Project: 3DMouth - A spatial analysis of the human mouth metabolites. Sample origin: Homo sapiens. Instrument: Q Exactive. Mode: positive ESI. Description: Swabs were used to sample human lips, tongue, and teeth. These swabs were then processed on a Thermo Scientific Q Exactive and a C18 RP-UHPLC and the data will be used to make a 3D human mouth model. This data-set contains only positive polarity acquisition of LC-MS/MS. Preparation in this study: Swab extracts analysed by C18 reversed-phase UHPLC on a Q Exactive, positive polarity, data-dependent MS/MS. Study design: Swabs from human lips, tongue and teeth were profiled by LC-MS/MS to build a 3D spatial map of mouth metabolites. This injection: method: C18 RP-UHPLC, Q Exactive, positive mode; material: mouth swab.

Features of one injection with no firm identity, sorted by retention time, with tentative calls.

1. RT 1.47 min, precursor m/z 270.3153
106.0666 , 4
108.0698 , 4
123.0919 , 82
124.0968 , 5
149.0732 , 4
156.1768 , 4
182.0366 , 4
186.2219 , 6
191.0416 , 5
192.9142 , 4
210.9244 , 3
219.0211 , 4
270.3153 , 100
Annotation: Best ion formula, uncertain: C18H40N+. This scan alone may not settle the call.

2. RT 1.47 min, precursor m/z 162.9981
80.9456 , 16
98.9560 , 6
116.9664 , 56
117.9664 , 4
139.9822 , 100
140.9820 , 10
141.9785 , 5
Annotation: Likely inorganic or metal-containing ion.

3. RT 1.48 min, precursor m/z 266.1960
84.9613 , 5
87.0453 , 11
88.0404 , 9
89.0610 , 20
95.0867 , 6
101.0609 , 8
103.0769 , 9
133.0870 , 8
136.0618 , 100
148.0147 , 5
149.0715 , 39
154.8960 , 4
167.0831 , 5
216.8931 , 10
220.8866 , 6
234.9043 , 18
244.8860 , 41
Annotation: By mass alone: 103.0769 C5H11O2+, 95.0867 C7H11+, 89.0610 C4H9O2+. Possible markers: 89.0610 (polyethylene glycol unit).

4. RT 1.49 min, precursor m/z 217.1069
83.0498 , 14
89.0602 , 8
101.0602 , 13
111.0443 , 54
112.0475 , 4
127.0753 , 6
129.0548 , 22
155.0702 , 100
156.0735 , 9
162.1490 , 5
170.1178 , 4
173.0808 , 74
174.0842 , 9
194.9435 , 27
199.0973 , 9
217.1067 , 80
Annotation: Tentatively Lactone G (AA-DEG), O=C1CCCCC(=O)OCCOCCO1 (C10H16O5, [M+H]+).
Assigned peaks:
- m/z 83.0498 C5H7O+ (C5H10O4 lost)
- m/z 89.0602 C4H9O2+ (C6H8O3 lost)
- m/z 101.0602 C5H9O2+ (C5H8O3 lost)
- m/z 111.0443 C6H7O2+ (C4H10O3 lost)
- m/z 127.0753 C7H11O2+ (C3H6O3 lost)
- m/z 129.0548 C6H9O3+ (C4H8O2 lost)
- m/z 199.0973 C10H15O4+ (H2O lost)
Possible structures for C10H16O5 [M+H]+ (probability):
- Lactone G (AA-DEG), O=C1CCCCC(=O)OCCOCCO1: 0.62
- none of these: 0.38

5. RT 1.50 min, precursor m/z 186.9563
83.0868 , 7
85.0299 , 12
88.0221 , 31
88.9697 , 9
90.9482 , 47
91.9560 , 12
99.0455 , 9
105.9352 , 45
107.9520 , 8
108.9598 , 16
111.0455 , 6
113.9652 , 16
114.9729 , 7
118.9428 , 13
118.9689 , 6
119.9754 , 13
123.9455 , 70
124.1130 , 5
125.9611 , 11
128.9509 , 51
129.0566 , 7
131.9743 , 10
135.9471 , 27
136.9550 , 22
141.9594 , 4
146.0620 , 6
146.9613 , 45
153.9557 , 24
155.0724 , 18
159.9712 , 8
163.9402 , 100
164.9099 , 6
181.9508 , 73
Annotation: Likely inorganic or metal-containing ion.

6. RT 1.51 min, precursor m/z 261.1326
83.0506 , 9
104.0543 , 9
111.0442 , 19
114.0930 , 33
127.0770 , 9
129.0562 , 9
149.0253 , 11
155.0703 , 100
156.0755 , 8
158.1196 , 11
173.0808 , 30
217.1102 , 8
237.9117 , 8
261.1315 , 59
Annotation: Likely magnesium adduct ion: MgC12H19N3O2+.

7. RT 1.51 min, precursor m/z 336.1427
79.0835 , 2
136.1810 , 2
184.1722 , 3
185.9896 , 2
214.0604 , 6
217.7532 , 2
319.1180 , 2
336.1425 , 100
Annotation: Best ion formula, uncertain: C16H19N5NaO2+. This scan alone may not settle the call.

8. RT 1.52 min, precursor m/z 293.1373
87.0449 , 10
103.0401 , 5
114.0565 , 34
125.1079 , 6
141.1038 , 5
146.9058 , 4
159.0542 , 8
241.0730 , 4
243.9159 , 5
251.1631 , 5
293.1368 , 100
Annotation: Ion formula C15H18N4NaO+; adduct and structure open. This ion alone may not settle the call.

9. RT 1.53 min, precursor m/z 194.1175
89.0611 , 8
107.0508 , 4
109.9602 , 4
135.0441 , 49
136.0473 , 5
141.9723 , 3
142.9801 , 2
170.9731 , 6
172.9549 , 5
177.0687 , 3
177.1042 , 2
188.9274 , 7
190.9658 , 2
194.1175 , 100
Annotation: Ion formula C11H16NO2+; adduct and structure open. This scan alone may not settle the call.
Assigned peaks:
- m/z 135.0441 C8H7O2+ (C3H9N lost)
- m/z 194.1175 C11H16NO2+ (precursor)

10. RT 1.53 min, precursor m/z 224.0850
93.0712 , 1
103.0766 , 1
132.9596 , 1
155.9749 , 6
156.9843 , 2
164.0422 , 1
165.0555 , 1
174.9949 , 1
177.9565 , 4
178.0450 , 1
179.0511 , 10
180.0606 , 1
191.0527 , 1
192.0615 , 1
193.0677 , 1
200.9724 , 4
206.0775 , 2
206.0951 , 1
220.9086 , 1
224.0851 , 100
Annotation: Likely calcium adduct ion: CaC8H21O2Cl+.

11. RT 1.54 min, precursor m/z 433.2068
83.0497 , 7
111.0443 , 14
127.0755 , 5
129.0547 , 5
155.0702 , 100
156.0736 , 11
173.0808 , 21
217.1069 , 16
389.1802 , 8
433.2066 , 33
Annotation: Tentatively 1,4,7,14,17,20-hexaoxacyclohexacosane-8,13,21,26-tetrone, O=C1CCCCC(=O)OCCOCCOC(=O)CCCCC(=O)OCCOCCO1 (C20H32O10, [M+H]+). Class: Carboxylic acids and derivatives.
Assigned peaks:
- m/z 83.0497 C5H7O+
- m/z 111.0443 C6H7O2+
- m/z 127.0755 C7H11O2+
- m/z 129.0547 C6H9O3+
- m/z 389.1802 C18H29O9+ (C2H4O lost)
- m/z 433.2066 C20H33O10+ (precursor)
Possible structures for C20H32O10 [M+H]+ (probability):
- 1,4,7,14,17,20-hexaoxacyclohexacosane-8,13,21,26-tetrone, O=C1CCCCC(=O)OCCOCCOC(=O)CCCCC(=O)OCCOCCO1: 0.67
- none of these: 0.33

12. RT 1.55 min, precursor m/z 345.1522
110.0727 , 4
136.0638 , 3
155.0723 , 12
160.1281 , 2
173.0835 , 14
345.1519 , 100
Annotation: Best ion formula, uncertain: C14H26NaO8+. This ion alone may not settle the call.

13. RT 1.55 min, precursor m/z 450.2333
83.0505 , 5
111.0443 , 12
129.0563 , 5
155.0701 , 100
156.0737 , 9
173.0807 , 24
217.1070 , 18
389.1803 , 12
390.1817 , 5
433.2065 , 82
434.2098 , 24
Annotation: [M+NH4]+ of C20H32O10, probably 1,4,7,14,17,20-hexaoxacyclohexacosane-8,13,21,26-tetrone, O=C1CCCCC(=O)OCCOCCOC(=O)CCCCC(=O)OCCOCCO1.
Assigned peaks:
- m/z 83.0505 C5H7O+
- m/z 111.0443 C6H7O2+
- m/z 389.1803 C18H29O9+ (C2H7NO lost)
- m/z 433.2065 C20H33O10+ (NH3 lost)
Possible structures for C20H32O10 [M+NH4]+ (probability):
- 1,4,7,14,17,20-hexaoxacyclohexacosane-8,13,21,26-tetrone, O=C1CCCCC(=O)OCCOCCOC(=O)CCCCC(=O)OCCOCCO1: 0.74
- none of these: 0.26

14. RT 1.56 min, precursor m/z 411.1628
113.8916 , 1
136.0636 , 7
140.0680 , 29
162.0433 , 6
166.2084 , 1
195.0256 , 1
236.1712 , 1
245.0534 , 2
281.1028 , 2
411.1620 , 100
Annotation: Ion formula C18H28NaO9+; adduct and structure open. This ion alone may not settle the call.

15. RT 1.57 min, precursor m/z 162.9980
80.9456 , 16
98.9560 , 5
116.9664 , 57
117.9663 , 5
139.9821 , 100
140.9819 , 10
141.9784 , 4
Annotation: Likely inorganic or metal-containing ion.
